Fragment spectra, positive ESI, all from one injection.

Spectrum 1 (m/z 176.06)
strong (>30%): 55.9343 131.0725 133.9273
Reads as inorganic or metal-containing ion. A better scan would help confirm this. Eluted at 586 s.

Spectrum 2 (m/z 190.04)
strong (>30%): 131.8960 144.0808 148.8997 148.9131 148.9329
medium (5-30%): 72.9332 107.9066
Reads as inorganic or metal-containing ion. Eluted at 586 s.

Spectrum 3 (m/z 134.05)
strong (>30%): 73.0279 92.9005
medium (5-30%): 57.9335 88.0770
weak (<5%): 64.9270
Reads as inorganic or metal-containing ion. A better scan would help confirm this. Eluted at 586 s.

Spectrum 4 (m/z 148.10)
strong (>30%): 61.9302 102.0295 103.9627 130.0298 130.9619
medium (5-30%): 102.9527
Reads as inorganic or metal-containing ion. A better scan would help confirm this. Eluted at 586 s.

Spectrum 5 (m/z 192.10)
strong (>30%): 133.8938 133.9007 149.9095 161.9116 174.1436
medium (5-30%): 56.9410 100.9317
Reads as inorganic or metal-containing ion. A better scan would help confirm this. Eluted at 586 s.

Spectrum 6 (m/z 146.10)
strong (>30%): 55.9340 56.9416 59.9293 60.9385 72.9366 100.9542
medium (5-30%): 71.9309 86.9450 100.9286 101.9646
Reads as inorganic or metal-containing ion. Eluted at 586 s.

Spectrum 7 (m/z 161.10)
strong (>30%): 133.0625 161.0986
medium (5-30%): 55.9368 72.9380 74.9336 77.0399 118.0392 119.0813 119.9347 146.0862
Reads as inorganic or metal-containing ion. A better scan would help confirm this. Eluted at 587 s.

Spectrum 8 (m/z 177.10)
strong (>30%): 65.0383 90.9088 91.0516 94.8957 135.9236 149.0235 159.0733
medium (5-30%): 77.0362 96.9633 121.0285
Reads as inorganic or metal-containing ion. A better scan would help confirm this. Eluted at 587 s.

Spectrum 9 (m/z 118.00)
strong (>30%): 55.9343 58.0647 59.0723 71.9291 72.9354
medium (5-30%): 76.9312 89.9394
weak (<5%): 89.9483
Reads as inorganic or metal-containing ion. Eluted at 587 s.

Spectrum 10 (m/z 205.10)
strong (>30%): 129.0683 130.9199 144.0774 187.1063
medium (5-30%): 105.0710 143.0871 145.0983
Reads as inorganic or metal-containing ion. A better scan would help confirm this. Eluted at 587 s.

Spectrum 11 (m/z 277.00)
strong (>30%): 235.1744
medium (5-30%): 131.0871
Reads as inorganic or metal-containing ion. A better scan would help confirm this. Eluted at 587 s.

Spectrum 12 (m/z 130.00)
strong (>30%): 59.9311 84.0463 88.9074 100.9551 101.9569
Reads as inorganic or metal-containing ion. A better scan would help confirm this. Eluted at 587 s.

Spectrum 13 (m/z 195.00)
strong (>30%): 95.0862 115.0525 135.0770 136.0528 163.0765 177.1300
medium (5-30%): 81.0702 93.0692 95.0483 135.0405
Formula: undetermined. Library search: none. Eluted at 587 s.

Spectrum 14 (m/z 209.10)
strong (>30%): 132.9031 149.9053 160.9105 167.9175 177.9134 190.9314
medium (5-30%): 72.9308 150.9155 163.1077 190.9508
Reads as inorganic or metal-containing ion. Eluted at 587 s.

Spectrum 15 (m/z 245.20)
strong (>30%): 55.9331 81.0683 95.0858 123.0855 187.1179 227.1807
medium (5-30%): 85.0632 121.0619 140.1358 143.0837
Reads as inorganic or metal-containing ion. A better scan would help confirm this. Eluted at 588 s.

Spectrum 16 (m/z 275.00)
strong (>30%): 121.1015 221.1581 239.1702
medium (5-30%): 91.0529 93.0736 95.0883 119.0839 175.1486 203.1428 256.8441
Formula: undetermined. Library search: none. Eluted at 588 s.

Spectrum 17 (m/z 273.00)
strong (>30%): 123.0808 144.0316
Reads as inorganic or metal-containing ion. A better scan would help confirm this. Eluted at 588 s.

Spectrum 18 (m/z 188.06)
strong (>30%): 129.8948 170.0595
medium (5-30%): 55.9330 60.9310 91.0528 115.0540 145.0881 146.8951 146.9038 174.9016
Reads as inorganic or metal-containing ion. Eluted at 588 s.

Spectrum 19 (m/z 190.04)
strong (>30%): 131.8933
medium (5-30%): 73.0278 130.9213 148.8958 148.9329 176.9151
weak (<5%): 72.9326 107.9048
Reads as inorganic or metal-containing ion. Eluted at 588 s.

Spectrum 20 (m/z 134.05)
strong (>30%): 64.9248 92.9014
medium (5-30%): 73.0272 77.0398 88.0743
Reads as inorganic or metal-containing ion. A better scan would help confirm this. Eluted at 589 s.

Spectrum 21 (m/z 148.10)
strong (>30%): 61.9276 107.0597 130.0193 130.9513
Reads as inorganic or metal-containing ion. A better scan would help confirm this. Eluted at 589 s.

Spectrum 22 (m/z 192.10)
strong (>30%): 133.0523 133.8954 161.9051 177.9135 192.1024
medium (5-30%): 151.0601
Reads as inorganic or metal-containing ion. A better scan would help confirm this. Eluted at 589 s.

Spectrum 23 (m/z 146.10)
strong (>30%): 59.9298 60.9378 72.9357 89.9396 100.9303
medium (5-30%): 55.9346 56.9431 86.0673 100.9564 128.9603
Reads as inorganic or metal-containing ion. Eluted at 589 s.

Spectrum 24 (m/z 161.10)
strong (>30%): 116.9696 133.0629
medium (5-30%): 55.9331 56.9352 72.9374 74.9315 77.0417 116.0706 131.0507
Reads as inorganic or metal-containing ion. A better scan would help confirm this. Eluted at 589 s.

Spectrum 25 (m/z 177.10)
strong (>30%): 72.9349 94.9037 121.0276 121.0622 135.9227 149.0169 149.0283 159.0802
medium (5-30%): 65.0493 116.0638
Reads as inorganic or metal-containing ion. A better scan would help confirm this. Eluted at 589 s.

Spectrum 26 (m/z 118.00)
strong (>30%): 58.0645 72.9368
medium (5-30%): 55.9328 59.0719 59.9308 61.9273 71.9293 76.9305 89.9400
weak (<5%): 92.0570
Reads as inorganic or metal-containing ion. Eluted at 589 s.

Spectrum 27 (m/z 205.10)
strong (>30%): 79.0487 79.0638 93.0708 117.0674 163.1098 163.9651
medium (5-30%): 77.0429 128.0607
Reads as inorganic or metal-containing ion. A better scan would help confirm this. Eluted at 590 s.

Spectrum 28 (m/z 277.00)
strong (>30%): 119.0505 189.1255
Reads as inorganic or metal-containing ion. A better scan would help confirm this. Eluted at 590 s.

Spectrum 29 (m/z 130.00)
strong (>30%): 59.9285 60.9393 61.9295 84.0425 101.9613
Reads as inorganic or metal-containing ion. A better scan would help confirm this. Eluted at 590 s.

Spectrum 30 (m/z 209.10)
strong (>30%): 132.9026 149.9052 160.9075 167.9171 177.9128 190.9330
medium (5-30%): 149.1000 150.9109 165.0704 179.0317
Reads as inorganic or metal-containing ion. Eluted at 590 s.

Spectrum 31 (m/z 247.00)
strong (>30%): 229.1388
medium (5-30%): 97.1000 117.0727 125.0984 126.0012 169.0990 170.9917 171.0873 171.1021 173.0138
Formula: undetermined. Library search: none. Eluted at 590 s.

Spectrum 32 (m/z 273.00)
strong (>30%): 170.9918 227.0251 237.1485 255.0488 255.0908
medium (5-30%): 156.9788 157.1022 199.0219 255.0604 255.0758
Reads as inorganic or metal-containing ion. A better scan would help confirm this. Eluted at 590 s.

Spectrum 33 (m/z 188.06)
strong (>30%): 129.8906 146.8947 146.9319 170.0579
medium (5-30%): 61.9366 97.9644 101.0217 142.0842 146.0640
Reads as inorganic or metal-containing ion. A better scan would help confirm this. Eluted at 591 s.

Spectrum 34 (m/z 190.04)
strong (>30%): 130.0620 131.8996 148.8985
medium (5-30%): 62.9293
Reads as inorganic or metal-containing ion. A better scan would help confirm this. Eluted at 591 s.

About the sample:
Sample origin: Mus musculus
MS platform: ABI Sciex 5600 TripleTOF
Preparation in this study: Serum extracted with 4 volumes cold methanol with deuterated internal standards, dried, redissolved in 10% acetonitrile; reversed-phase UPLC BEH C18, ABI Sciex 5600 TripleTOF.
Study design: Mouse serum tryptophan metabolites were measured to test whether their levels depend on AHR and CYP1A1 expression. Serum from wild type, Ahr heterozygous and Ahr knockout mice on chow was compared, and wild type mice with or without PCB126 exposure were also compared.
Genotype: wild type
Treatment: none (chow diet)
Material: serum
This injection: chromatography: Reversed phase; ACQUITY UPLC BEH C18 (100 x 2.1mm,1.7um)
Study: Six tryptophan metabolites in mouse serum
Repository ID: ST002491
